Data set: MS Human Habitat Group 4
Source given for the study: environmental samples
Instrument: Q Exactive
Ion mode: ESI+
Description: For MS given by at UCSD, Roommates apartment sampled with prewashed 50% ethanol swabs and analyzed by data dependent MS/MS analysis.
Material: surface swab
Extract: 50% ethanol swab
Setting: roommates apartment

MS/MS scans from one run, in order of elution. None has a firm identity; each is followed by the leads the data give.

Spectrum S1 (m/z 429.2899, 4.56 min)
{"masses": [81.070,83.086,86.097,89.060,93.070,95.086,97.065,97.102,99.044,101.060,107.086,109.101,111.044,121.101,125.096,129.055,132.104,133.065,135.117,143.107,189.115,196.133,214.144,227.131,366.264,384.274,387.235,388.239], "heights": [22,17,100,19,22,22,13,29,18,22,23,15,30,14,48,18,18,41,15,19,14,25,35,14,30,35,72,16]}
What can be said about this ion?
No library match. Formula: undetermined. Small ions: 135.117 C10H15+, 129.055 C6H9O3+, 121.101 C9H13+, 111.044 C6H7O2+, 109.101 C8H13+, 107.086 C8H11+, 101.060 C5H9O2+, 99.044 C5H7O2+, 97.102 C7H13+, 97.065 C6H9O+, 95.086 C7H11+, 93.070 C7H9+, 89.060 C4H9O2+, 86.097 C5H12N+, 83.086 C6H11+, 81.070 C6H9+. Often a marker: 89.060 (polyethylene glycol unit), 86.097 (leucine or isoleucine immonium); isomers are possible.

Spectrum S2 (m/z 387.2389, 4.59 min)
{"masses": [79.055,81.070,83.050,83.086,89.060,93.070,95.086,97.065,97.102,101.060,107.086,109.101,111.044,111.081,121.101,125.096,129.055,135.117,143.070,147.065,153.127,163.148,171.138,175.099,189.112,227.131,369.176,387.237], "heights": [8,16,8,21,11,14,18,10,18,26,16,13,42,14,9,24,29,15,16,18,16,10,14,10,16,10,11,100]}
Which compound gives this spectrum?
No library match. Tentative formulas, best first: C21H31N4O3+, score 0.39. Small ions: 163.148 C12H19+, 135.117 C10H15+, 129.055 C6H9O3+, 121.101 C9H13+, 111.081 C7H11O+, 111.044 C6H7O2+, 109.101 C8H13+, 107.086 C8H11+, 101.060 C5H9O2+, 97.102 C7H13+, 97.065 C6H9O+, 95.086 C7H11+, 93.070 C7H9+, 89.060 C4H9O2+, 83.086 C6H11+, 81.070 C6H9+, 79.055 C6H7+. Often a marker: 89.060 (polyethylene glycol unit); isomers are possible.

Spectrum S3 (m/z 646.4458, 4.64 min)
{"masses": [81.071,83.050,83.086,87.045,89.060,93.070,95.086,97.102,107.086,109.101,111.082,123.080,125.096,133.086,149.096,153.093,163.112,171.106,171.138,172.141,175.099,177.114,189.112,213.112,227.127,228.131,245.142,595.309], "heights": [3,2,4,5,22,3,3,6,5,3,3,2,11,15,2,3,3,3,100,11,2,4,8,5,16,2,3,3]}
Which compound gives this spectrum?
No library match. Tentative formulas, best first: C34H65NO8P+, score 0.10. Small ions: 97.102 C7H13+, 89.060 C4H9O2+. Often a marker: 89.060 (polyethylene glycol unit); isomers are possible.

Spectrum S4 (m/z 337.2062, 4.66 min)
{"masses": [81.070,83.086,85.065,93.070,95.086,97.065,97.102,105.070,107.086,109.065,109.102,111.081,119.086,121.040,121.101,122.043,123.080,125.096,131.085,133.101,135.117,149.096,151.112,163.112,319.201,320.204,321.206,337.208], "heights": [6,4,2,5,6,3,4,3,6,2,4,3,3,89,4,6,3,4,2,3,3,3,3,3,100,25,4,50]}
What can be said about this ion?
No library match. Formula: undetermined. Small ions: 107.086 C8H11+, 95.086 C7H11+, 81.070 C6H9+.

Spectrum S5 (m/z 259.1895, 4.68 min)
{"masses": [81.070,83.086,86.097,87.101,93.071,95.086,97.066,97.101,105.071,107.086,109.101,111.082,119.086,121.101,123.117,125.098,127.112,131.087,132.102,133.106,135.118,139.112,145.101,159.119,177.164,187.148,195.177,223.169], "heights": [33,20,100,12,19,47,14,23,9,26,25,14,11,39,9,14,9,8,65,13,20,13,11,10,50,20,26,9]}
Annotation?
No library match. Formula: undetermined. Small ions: 139.112 C9H15O+, 127.112 C8H15O+, 123.117 C9H15+, 109.101 C8H13+, 97.101 C7H13+, 95.086 C7H11+, 86.097 C5H12N+, 83.086 C6H11+, 81.070 C6H9+. Often a marker: 86.097 (leucine or isoleucine immonium); isomers are possible.

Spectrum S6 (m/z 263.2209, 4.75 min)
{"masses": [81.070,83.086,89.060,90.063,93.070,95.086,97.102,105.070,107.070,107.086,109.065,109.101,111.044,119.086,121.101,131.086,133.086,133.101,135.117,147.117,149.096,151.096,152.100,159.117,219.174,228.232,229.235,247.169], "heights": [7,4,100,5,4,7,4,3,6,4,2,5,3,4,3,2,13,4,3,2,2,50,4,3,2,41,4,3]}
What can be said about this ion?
[M+H]+ of C14H30O4, probably 2-[2-(2-octoxyethoxy)ethoxy]ethanol, CCCCCCCCOCCOCCOCCO. Confidence 0.71.
Peaks:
81.070 = C6H9+
83.086 = C6H11+
95.086 = C7H11+
97.102 = C7H13+
107.070 = C4H11O3+ (piece *OCCOCCO)
107.086 = C8H11+
109.101 = C8H13+
151.096 = C6H15O4+ (piece *OCCOCCOCCO)
Ranked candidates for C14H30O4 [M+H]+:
2-[2-(2-octoxyethoxy)ethoxy]ethanol, CCCCCCCCOCCOCCOCCO, p=0.71
2-[2-[2-(2-ethylhexoxy)ethoxy]ethoxy]ethanol, CCCCC(CC)COCCOCCOCCO, p=0.03
something else, p=0.26

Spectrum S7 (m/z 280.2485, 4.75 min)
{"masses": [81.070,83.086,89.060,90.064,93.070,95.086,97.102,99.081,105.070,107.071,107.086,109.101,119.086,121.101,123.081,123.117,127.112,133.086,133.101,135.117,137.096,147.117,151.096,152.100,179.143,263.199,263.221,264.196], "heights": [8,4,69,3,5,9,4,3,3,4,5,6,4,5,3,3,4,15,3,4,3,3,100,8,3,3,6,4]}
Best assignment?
[M+NH4]+ of C14H30O4; a weak lead is 2-[2-(2-octoxyethoxy)ethoxy]ethanol, CCCCCCCCOCCOCCOCCO or something close to it. Confidence 0.52.
Peaks:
81.070 = C6H9+
93.070 = C7H9+
95.086 = C7H11+
97.102 = C7H13+
107.071 = C4H11O3+
107.086 = C8H11+
109.101 = C8H13+
119.086 = C9H11+
121.101 = C9H13+
127.112 = C8H15O+
135.117 = C10H15+
151.096 = C6H15O4+
263.221 = C14H31O4+
Ranked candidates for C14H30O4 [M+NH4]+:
2-[2-(2-octoxyethoxy)ethoxy]ethanol, CCCCCCCCOCCOCCOCCO, p=0.43
something else, p=0.57

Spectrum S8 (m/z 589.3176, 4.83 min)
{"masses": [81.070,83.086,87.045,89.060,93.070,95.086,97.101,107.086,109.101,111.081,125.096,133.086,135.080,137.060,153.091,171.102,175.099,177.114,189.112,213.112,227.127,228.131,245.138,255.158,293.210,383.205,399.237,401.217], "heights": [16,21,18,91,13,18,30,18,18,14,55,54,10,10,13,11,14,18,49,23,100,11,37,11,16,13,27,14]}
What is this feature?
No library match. Tentative formulas, best first: C24H49N2O14+, score 0.15. Small ions: 171.102 C9H15O3+, 111.081 C7H11O+, 109.101 C8H13+, 107.086 C8H11+, 97.101 C7H13+, 95.086 C7H11+, 93.070 C7H9+, 89.060 C4H9O2+, 87.045 C4H7O2+, 83.086 C6H11+, 81.070 C6H9+. Often a marker: 89.060 (polyethylene glycol unit); isomers are possible.

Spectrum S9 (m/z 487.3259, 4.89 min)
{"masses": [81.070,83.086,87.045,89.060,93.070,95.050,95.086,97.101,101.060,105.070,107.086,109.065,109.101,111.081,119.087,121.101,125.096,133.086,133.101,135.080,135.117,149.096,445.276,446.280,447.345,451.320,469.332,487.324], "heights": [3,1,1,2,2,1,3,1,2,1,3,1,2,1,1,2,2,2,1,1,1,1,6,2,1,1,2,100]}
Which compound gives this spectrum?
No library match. Formula: undetermined. Small ions: 149.096 C10H13O+, 135.117 C10H15+, 121.101 C9H13+, 111.081 C7H11O+, 109.101 C8H13+, 109.065 C7H9O+, 107.086 C8H11+, 105.070 C8H9+, 101.060 C5H9O2+, 97.101 C7H13+, 95.086 C7H11+, 95.050 C6H7O+, 93.070 C7H9+, 89.060 C4H9O2+, 87.045 C4H7O2+, 83.086 C6H11+, 81.070 C6H9+. Often a marker: 89.060 (polyethylene glycol unit); isomers are possible.

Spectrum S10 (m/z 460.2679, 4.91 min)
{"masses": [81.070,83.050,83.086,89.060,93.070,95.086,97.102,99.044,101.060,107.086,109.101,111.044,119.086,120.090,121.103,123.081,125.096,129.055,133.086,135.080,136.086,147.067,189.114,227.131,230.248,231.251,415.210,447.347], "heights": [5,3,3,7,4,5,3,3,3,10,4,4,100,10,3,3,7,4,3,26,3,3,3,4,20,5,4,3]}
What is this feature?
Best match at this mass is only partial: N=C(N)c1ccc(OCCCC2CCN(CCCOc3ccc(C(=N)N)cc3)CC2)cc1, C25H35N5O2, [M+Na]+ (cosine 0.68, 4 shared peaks). Tentative formulas, best first: C26H38NO6+, score 0.34. Small ions: 119.086 C9H11+, 107.086 C8H11+, 95.086 C7H11+, 89.060 C4H9O2+.

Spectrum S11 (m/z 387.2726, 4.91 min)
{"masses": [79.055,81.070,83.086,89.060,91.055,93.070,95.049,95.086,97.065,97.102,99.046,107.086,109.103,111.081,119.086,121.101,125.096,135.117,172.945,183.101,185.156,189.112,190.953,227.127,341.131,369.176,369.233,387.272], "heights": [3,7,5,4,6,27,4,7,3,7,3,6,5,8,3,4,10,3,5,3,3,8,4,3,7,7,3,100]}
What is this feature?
Ion formula probably C19H40NaO6+. Another ion of the same compound would help confirm this. Confidence 0.54.
Peaks:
79.055 = C6H7+
81.070 = C6H9+
83.086 = C6H11+
89.060 = C4H9O2+
91.055 = C7H7+
93.070 = C7H9+
95.049 = C6H7O+
95.086 = C7H11+
97.065 = C6H9O+
97.102 = C7H13+
107.086 = C8H11+
111.081 = C7H11O+
119.086 = C9H11+
121.101 = C9H13+
135.117 = C10H15+
183.101 = C10H15O3+
189.112 = C9H17O4+
387.272 = precursor

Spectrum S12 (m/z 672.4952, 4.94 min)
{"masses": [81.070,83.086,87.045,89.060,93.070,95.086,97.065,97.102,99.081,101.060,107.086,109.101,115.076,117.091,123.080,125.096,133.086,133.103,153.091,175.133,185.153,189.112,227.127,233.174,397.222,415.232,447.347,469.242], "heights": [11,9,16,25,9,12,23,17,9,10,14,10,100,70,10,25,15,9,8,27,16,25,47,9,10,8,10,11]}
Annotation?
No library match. Formula: undetermined. Small ions: 117.091 C6H13O2+, 115.076 C6H11O2+, 109.101 C8H13+, 107.086 C8H11+, 101.060 C5H9O2+, 99.081 C6H11O+, 97.102 C7H13+, 97.065 C6H9O+, 95.086 C7H11+, 93.070 C7H9+, 89.060 C4H9O2+, 87.045 C4H7O2+, 83.086 C6H11+, 81.070 C6H9+. Often a marker: 89.060 (polyethylene glycol unit); isomers are possible.

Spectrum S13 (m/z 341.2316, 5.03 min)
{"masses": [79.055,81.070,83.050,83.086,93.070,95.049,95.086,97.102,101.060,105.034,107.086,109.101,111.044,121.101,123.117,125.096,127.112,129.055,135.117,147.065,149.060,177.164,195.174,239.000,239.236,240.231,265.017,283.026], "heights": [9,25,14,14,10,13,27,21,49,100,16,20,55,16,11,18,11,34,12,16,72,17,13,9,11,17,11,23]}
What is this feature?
Ion formula probably C19H33O5+. Another ion of the same compound would help confirm this. Confidence 0.76.
Peaks:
79.055 = C6H7+
81.070 = C6H9+
83.050 = C5H7O+
83.086 = C6H11+
93.070 = C7H9+
95.049 = C6H7O+
95.086 = C7H11+
97.102 = C7H13+
101.060 = C5H9O2+
105.034 = C7H5O+
107.086 = C8H11+
109.101 = C8H13+
111.044 = C6H7O2+
121.101 = C9H13+
123.117 = C9H15+
127.112 = C8H15O+
129.055 = C6H9O3+
135.117 = C10H15+
147.065 = C6H11O4+
149.060 = C9H9O2+
177.164 = C13H21+
195.174 = C13H23O+
239.236 = C16H31O+

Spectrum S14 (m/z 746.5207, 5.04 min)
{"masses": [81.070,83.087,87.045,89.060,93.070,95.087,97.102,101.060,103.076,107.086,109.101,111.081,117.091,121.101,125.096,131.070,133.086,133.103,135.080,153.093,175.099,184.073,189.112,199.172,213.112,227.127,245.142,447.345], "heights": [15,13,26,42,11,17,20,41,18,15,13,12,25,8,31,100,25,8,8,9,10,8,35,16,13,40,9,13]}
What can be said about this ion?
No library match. Tentative formulas, best first: C43H72NO9+, score 0.59. The first would be C43H71NO9 as [M+H]+. Assuming C43H72NO9+: main product ions: 227.127 C12H19O4+, 213.112 C11H17O4+, 189.112 C9H17O4+, 135.080 C9H11O+, 131.070 C6H11O3+, 121.101 C9H13+, 117.091 C6H13O2+, 111.081 C7H11O+, 109.101 C8H13+, 107.086 C8H11+, 103.076 C5H11O2+, 101.060 C5H9O2+, 97.102 C7H13+, 93.070 C7H9+, 87.045 C4H7O2+, 81.070 C6H9+.

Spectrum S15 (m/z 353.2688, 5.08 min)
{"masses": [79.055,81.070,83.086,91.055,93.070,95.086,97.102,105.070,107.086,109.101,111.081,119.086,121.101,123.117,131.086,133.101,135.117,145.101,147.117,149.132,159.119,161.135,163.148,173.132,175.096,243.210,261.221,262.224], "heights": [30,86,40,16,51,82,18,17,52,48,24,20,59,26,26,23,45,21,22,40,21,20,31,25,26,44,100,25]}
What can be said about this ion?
Tentatively the lipid MG 18:3 (C21H36O4, [M+H]+). Confidence 0.56.
Peaks:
79.055 = C6H7+
81.070 = C6H9+
83.086 = C6H11+
91.055 = C7H7+
93.070 = C7H9+
95.086 = C7H11+
97.102 = C7H13+
105.070 = C8H9+
107.086 = C8H11+
109.101 = C8H13+
111.081 = C7H11O+
119.086 = C9H11+
121.101 = C9H13+
123.117 = C9H15+
131.086 = C10H11+
135.117 = C10H15+
145.101 = C11H13+
147.117 = C11H15+
149.132 = C11H17+
163.148 = C12H19+
173.132 = C13H17+
175.096 = C8H15O4+
243.210 = C18H27+
261.221 = C18H29O+
